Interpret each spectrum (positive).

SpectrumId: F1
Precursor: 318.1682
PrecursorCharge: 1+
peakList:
  318.1717: 14  # C12H29ClNO6+ precursor
  301.1420: 74  # C12H26ClO6+ loss of NH3
  283.1190: 14
  265.1084: 9
  255.1228: 8
  237.1123: 8
  223.0967: 5
  219.1019: 5
  205.0856: 5
  195.0785: 36
  177.1125: 13
  177.0915: 4
  176.1070: 5
  151.0522: 57  # C6H12ClO2+
  133.0860: 65  # C6H13O3+
  123.0805: 5  # C8H11O+
  107.0259: 95  # C4H8ClO+
  89.0598: 100  # C4H9O2+
-> [M+NH4]+ of C12H25ClO6; best candidate, uncertain: OCCOCCOCCOCCOCCOCCCl. Observed at 260 s.
Possible structures for C12H25ClO6 [M+NH4]+ (probability): OCCOCCOCCOCCOCCOCCCl: 0.56; other: 0.44

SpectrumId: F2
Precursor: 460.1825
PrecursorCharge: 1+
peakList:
  443.2462: 5
  425.1415: 11
  407.1732: 5
  407.1330: 10  # C20H23O9+ loss of 2 H2O + NH3
  397.1514: 5
  389.1224: 5  # C20H21O8+ loss of H9NO3
  379.1393: 9  # C19H23O8+ loss of CH7NO3
  365.1237: 5  # C18H21O8+ loss of C2H9NO3
  361.1283: 8  # C19H21O7+ loss of CH9NO4
  347.1127: 6  # C18H19O7+
  333.1342: 5  # C18H21O6+
  319.1180: 5  # C17H19O6+
  301.1077: 5  # C17H17O5+
  177.1125: 6  # C8H17O4+
  161.0811: 10  # C7H13O4+
  133.0860: 27  # C6H13O3+
  117.0547: 100  # C5H9O3+
  89.0598: 39  # C4H9O2+
-> Ion C20H30NO11+, likely [M+NH4]+ of C20H26O11; structure open. Observed at 260 s.

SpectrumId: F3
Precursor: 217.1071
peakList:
  217.1076: 31  # C10H17O5+ precursor
  199.0967: 5  # C10H15O4+ loss of H2O
  198.9503: 100
  173.0810: 40  # C8H13O4+ loss of C2H4O
  170.9553: 3
  155.0704: 45  # C8H11O3+ loss of C2H6O2
  129.0547: 8  # C6H9O3+ loss of C4H8O2
  127.0754: 2
  111.0442: 28  # C6H7O2+
  101.0598: 7  # C5H9O2+
  89.0598: 4  # C4H9O2+
  83.0493: 7  # C5H7O+
-> Tentative composition C10H17O5+. Observed at 268 s.

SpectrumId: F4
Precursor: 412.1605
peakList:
  395.1725: 57
  395.1332: 67  # C19H23O9+ loss of NH3
  377.1606: 100
  377.1225: 89  # C19H21O8+ loss of H2O + NH3
  359.1498: 78
  359.1117: 40
  349.1658: 29
  349.1283: 47  # C18H21O7+ loss of CH5NO2
  341.1388: 31
  331.1546: 54
  331.1176: 54  # C18H19O6+ loss of CH7NO3
  317.1388: 30  # C18H21O5+ loss of CH5NO4
  313.1436: 51
  313.1068: 27  # C18H17O5+ loss of CH9NO4
  303.1229: 27  # C17H19O5+
  285.1485: 26  # C18H21O3+
  285.1123: 30  # C17H17O4+
  271.1331: 28  # C17H19O3+
-> Ion C19H26NO9+, likely [M+NH4]+ of C19H22O9; structure open. Observed at 277 s.

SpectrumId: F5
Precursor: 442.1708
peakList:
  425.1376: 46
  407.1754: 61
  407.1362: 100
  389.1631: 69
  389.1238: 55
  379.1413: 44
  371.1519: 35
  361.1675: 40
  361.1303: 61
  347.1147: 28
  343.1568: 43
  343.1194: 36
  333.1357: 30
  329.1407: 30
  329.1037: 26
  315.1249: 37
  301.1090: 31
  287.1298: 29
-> Ion formula C20H28NO10+; adduct and structure open. A better scan would help confirm this. Observed at 278 s.

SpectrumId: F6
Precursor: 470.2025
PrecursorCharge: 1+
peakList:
  453.3440: 100
  453.1841: 34
  435.3307: 25
  435.1711: 88
  435.1207: 26
  417.1553: 81  # C22H25O8+ loss of 2 H2O + NH3
  407.1792: 28  # C17H29NO10+•
  399.1411: 42
  389.1599: 57  # C21H25O7+ loss of CH7NO3
  389.1217: 28
  375.1460: 30
  371.1494: 52  # C21H23O6+ loss of CH9NO4
  357.1338: 34  # C20H21O6+
  343.1545: 33  # C20H23O5+
  329.1388: 30  # C19H21O5+
  325.1439: 25  # C20H21O4+
  311.1281: 28  # C19H19O4+
  283.1329: 26
-> Ion formula C22H32NO10+; adduct and structure open. Observed at 284 s.

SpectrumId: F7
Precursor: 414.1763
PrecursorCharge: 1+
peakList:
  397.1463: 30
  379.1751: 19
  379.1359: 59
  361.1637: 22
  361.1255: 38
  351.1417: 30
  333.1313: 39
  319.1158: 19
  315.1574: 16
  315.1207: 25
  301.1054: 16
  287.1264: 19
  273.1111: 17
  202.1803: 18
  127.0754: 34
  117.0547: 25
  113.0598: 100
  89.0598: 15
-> Ion formula C19H28NO9+; adduct and structure open. A better scan would help confirm this. Observed at 287 s.

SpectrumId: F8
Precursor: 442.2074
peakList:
  425.1838: 35
  425.1426: 40
  407.1717: 83  # C21H27O8+ loss of H2O + NH3
  407.1324: 100
  389.1600: 85  # C21H25O7+ loss of 2 H2O + NH3
  389.1213: 45
  379.1383: 49  # C19H23O8+ loss of C2H9NO
  371.1496: 41  # C21H23O6+ loss of H9NO3
  361.1655: 56  # C20H25O6+ loss of CH7NO3
  361.1276: 61  # C19H21O7+ loss of C2H11NO2
  347.1496: 33  # C19H23O6+ loss of C2H9NO3
  347.1125: 33  # C18H19O7+ loss of C3H13NO2
  343.1545: 58  # C20H23O5+ loss of CH9NO4
  343.1173: 37  # C19H19O6+ loss of C2H13NO3
  329.1389: 43  # C19H21O5+
  315.1227: 36  # C18H19O5+
  301.1441: 30  # C18H21O4+
  137.0598: 41  # C8H9O2+
-> Ion C21H32NO9+, likely [M+NH4]+ of C21H28O9; structure open. Observed at 296 s.

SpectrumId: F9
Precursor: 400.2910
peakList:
  383.2645: 13  # C18H39O8+ loss of NH3
  365.1617: 15
  365.1237: 11
  347.1505: 12
  319.1555: 9
  319.1187: 7
  301.1449: 8
  191.1278: 16  # C9H19O4+
  173.1175: 14  # C9H17O3+
  161.0812: 12  # C7H13O4+
  133.0860: 27  # C6H13O3+
  117.0911: 7  # C6H13O2+
  117.0547: 100  # C5H9O3+
  115.0755: 18  # C6H11O2+
  113.0598: 11  # C6H9O2+
  101.0598: 8  # C5H9O2+
  97.0649: 7  # C6H9O+
  75.0444: 17  # C3H7O2+
-> Ion C18H42NO8+, likely [M+NH4]+ of C18H38O8; structure open. A better scan would help confirm this. Observed at 297 s.

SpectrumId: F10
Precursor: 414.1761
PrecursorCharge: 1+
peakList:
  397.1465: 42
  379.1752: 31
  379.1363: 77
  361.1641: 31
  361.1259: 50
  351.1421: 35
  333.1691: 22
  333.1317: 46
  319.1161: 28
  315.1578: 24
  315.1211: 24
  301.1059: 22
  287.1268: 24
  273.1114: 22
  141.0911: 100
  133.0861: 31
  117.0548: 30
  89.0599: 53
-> Ion formula C19H28NO9+; adduct and structure open. A better scan would help confirm this. Observed at 299 s.

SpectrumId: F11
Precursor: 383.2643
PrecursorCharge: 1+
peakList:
  366.1603: 36
  365.1645: 15
  348.1489: 30
  347.1481: 15
  319.1538: 15
  301.1422: 18
  287.1271: 16
  286.1803: 23
  259.1322: 14
  191.1279: 44  # C9H19O4+
  173.1167: 52  # C9H17O3+
  133.0861: 100  # C6H13O3+
  117.0911: 29  # C6H13O2+
  115.0755: 75  # C6H11O2+
  113.0598: 40  # C6H9O2+
  99.0806: 29  # C6H11O+
  97.0650: 35  # C6H9O+
  75.0444: 81  # C3H7O2+
-> Tentatively CC(O)COC(C)COCC(COCC(C)OC(C)CO)OCC(C)O or a related isomer (C18H38O8, [M+H]+). Observed at 300 s.

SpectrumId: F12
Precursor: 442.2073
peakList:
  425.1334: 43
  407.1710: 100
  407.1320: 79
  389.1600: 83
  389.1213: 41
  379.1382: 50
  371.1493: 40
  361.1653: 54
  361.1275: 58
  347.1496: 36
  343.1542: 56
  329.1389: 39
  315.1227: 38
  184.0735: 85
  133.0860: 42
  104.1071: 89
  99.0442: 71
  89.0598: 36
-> Neutral losses: H2O + NH3 to 407.1710. Ranked ion formulas (unconfirmed): C21H32NO9+, score 0.87. Assuming C21H32NO9+: assigned ions: 407.1710 C21H27O8+, 389.1600 C21H25O7+, 379.1382 C19H23O8+, 371.1493 C21H23O6+, 361.1653 C20H25O6+, 361.1275 C19H21O7+, 347.1496 C19H23O6+, 343.1542 C20H23O5+, 329.1389 C19H21O5+, 315.1227 C18H19O5+, 133.0860 C6H13O3+, 99.0442 C5H7O2+, 89.0598 C4H9O2+. Observed at 302 s.

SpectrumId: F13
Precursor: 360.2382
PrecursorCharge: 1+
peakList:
  325.1280: 39
  307.1905: 90  # C18H27O4+ loss of 2 H2O + NH3
  289.1795: 41  # C18H25O3+ loss of H9NO3
  279.1227: 25
  271.1694: 34  # C18H23O2+ loss of H11NO4
  267.1593: 34  # C15H23O4+ loss of C3H11NO2
  251.1280: 100
  249.1488: 76  # C15H21O3+
  233.1174: 81
  211.0963: 26
  209.1174: 26
  207.1381: 42
  205.1217: 55
  193.0860: 29  # C11H13O3+
  187.1118: 30  # C13H15O+
  165.0912: 41  # C10H13O2+
  147.0806: 39  # C10H11O+
  119.0856: 32  # C9H11+
-> Ion C18H34NO6+, likely [M+NH4]+ of C18H30O6; structure open. Observed at 307 s.

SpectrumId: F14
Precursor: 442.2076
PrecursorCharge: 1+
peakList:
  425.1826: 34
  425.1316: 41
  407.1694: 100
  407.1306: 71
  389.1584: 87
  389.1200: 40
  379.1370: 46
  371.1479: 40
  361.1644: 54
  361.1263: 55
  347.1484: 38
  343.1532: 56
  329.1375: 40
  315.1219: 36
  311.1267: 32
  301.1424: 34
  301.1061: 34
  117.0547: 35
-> Ion C21H32NO9+, likely [M+NH4]+ of C21H28O9; structure open. Observed at 309 s.

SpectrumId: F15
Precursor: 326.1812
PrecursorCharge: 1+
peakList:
  309.1337: 29
  308.1507: 5
  291.1585: 7
  291.1227: 26
  277.1662: 5
  273.1121: 9
  263.1284: 13
  245.1173: 11
  231.1021: 7
  217.1226: 7
  203.1068: 6
  195.1228: 5  # C8H19O5+
  133.0860: 5  # C6H13O3+
  131.0705: 6  # C6H11O3+
  127.0755: 38  # C7H11O2+
  117.0547: 100  # C5H9O3+
  115.0755: 8  # C6H11O2+
  89.0598: 11  # C4H9O2+
-> Tentative composition C13H28NO8+. Observed at 309 s.

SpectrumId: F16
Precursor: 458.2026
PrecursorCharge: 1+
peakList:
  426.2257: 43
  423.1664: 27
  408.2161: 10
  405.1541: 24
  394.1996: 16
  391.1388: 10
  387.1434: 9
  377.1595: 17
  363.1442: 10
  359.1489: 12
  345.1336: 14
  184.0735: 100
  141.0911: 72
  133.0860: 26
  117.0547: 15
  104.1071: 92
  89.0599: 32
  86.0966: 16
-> Neutral losses: H2O + NH3 to 423.1664. Ranked ion formulas (unconfirmed): C21H32NO10+, score 0.79. Assuming C21H32NO10+: peaks explained: 423.1664 C21H27O9+, 405.1541 C21H25O8+, 391.1388 C20H23O8+, 387.1434 C21H23O7+, 377.1595 C20H25O7+, 363.1442 C19H23O7+, 359.1489 C20H23O6+, 345.1336 C19H21O6+, 141.0911 C8H13O2+, 133.0860 C6H13O3+, 117.0547 C5H9O3+, 89.0599 C4H9O2+. Observed at 311 s.

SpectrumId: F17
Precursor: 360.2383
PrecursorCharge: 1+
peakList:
  325.2013: 49  # C18H29O5+ loss of H2O + NH3
  325.1281: 38
  307.1906: 100  # C18H27O4+ loss of 2 H2O + NH3
  307.1216: 22
  289.1795: 42  # C18H25O3+ loss of H9NO3
  279.1228: 27
  271.1695: 34  # C18H23O2+ loss of H11NO4
  265.1071: 21
  263.1645: 21  # C16H23O3+ loss of C2H11NO3
  261.1852: 23  # C17H25O2+ loss of CH9NO4
  251.1280: 46
  243.1746: 21  # C17H23O+
  233.1176: 48
  217.1589: 23  # C15H21O+
  207.1381: 38
  205.1225: 43
  179.1067: 22  # C11H15O2+
  107.0856: 22  # C8H11+
-> Ion C18H34NO6+, likely [M+NH4]+ of C18H30O6; structure open. Observed at 313 s.

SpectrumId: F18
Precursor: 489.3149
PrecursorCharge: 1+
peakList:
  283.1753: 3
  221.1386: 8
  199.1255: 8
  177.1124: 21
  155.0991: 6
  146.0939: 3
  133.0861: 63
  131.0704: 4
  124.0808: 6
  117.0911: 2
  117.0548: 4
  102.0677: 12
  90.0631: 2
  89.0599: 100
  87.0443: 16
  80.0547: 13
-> Low-mass fragments fit 133.0861 C6H13O3+, 89.0599 C4H9O2+, 87.0443 C4H7O2+. Commonly read as 133.0861 (polyethylene glycol unit), 89.0599 (polyethylene glycol unit), though other structures fit. Observed at 315 s.

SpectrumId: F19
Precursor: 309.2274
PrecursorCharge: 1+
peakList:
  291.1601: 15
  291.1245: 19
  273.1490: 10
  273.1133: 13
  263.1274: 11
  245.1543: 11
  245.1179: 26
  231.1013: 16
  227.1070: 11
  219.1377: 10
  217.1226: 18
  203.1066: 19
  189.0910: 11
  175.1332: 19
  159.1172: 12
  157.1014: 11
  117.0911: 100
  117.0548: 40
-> Ion C15H33O6+, likely [M+H]+ of C15H32O6; structure open. Observed at 316 s.

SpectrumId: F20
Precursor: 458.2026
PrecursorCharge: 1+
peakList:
  441.1794: 31
  423.1667: 96
  409.1511: 26
  405.1526: 100
  395.1758: 31
  391.1389: 39  # C20H23O8+ loss of CH9NO2
  387.1429: 29
  377.1595: 59  # C20H25O7+ loss of CH7NO3
  373.1280: 31  # C20H21O7+ loss of CH11NO3
  363.1440: 43  # C19H23O7+ loss of C2H9NO3
  359.1489: 41  # C20H23O6+ loss of CH9NO4
  345.1336: 43  # C19H21O6+
  331.1543: 35  # C19H23O5+
  327.1228: 26  # C19H19O5+
  317.1384: 35  # C18H21O5+
  303.1230: 28
  299.1279: 29  # C18H19O4+
  117.0547: 46  # C5H9O3+
-> Ion C21H32NO10+, likely [M+NH4]+ of C21H28O10; structure open. Observed at 317 s.

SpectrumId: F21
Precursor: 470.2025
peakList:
  453.1770: 45  # C22H29O10+ loss of NH3
  435.1636: 100
  421.1512: 29
  417.1961: 23
  417.1494: 68
  407.1737: 34
  403.1366: 29
  399.1381: 28
  389.1595: 62  # C21H25O7+ loss of CH7NO3
  375.1440: 38  # C20H23O7+ loss of C2H9NO3
  371.1866: 24
  371.1485: 40  # C21H23O6+ loss of CH9NO4
  361.1648: 24  # C20H25O6+
  357.1331: 39  # C20H21O6+
  343.1541: 31  # C20H23O5+
  329.1384: 35  # C19H21O5+
  311.1277: 26  # C19H19O4+
  283.1330: 23
-> Ion C22H32NO10+, likely [M+NH4]+ of C22H28O10; structure open. Observed at 317 s.

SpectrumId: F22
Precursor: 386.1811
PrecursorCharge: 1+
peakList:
  369.1544: 47  # C18H25O8+ loss of NH3
  351.1812: 24
  351.1440: 96  # C18H23O7+ loss of H2O + NH3
  337.1283: 23  # C17H21O7+ loss of CH7NO
  333.1700: 30
  333.1331: 50  # C18H21O6+ loss of 2 H2O + NH3
  323.1492: 38  # C17H23O6+ loss of CH5NO2
  319.1178: 24  # C17H19O6+ loss of CH9NO2
  305.1386: 55  # C17H21O5+ loss of CH7NO3
  291.1229: 33  # C16H19O5+ loss of C2H9NO3
  287.1281: 30  # C17H19O4+ loss of CH9NO4
  277.1436: 20  # C16H21O4+
  273.1123: 27  # C16H17O4+
  259.1331: 26  # C16H19O3+
  245.1175: 28  # C15H17O3+
  216.1960: 100
  190.1591: 35  # C13H20N+
  142.1592: 22
-> Ion formula C18H28NO8+; adduct and structure open. Observed at 325 s.

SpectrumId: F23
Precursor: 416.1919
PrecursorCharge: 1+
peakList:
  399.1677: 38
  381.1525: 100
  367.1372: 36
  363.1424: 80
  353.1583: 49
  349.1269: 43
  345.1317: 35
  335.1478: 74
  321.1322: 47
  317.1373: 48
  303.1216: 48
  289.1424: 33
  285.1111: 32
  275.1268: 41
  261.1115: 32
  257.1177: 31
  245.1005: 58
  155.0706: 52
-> Ion C19H30NO9+, likely [M+NH4]+ of C19H26O9; structure open. Observed at 325 s.

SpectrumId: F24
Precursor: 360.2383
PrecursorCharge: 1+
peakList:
  325.2013: 79  # C18H29O5+ loss of H2O + NH3
  325.1281: 25
  307.1906: 75  # C18H27O4+ loss of 2 H2O + NH3
  289.1797: 42  # C18H25O3+ loss of H9NO3
  271.1694: 22  # C18H23O2+ loss of H11NO4
  267.1593: 70  # C15H23O4+ loss of C3H11NO2
  263.1643: 24  # C16H23O3+ loss of C2H11NO3
  261.1851: 37  # C17H25O2+ loss of CH9NO4
  251.1281: 100
  249.1488: 47  # C15H21O3+
  233.1174: 52
  221.1539: 69
  217.1589: 23  # C15H21O+
  205.1225: 66
  203.1432: 32
  187.1119: 29  # C13H15O+
  179.1068: 23  # C11H15O2+
  165.0912: 27  # C10H13O2+
-> Ion C18H34NO6+, likely [M+NH4]+ of C18H30O6; structure open. Observed at 326 s.

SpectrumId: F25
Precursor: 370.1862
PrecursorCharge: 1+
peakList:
  353.1604: 18  # C18H25O7+ loss of NH3
  353.1229: 6
  335.1497: 27  # C18H23O6+ loss of H2O + NH3
  335.1124: 7
  317.1390: 15  # C18H21O5+ loss of 2 H2O + NH3
  307.1543: 11  # C17H23O5+ loss of CH5NO2
  293.1390: 6  # C16H21O5+ loss of C2H7NO2
  289.1440: 15  # C17H21O4+ loss of CH7NO3
  275.1282: 7  # C16H19O4+ loss of C2H9NO3
  271.1333: 8  # C17H19O3+ loss of CH9NO4
  261.1490: 5  # C16H21O3+
  257.1177: 6  # C16H17O3+
  243.1383: 6  # C16H19O2+
  229.1225: 6  # C15H17O2+
  161.0811: 20  # C7H13O4+
  117.0547: 100  # C5H9O3+
  115.0755: 5  # C6H11O2+
  103.0755: 6  # C5H11O2+
-> Ion C18H28NO7+, likely [M+NH4]+ of C18H24O7; structure open. A better scan would help confirm this. Observed at 329 s.

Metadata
Source given for the study: Ocean Environmental Samples
Acquired on: Q Exactive
Method: Q Exactive
Study: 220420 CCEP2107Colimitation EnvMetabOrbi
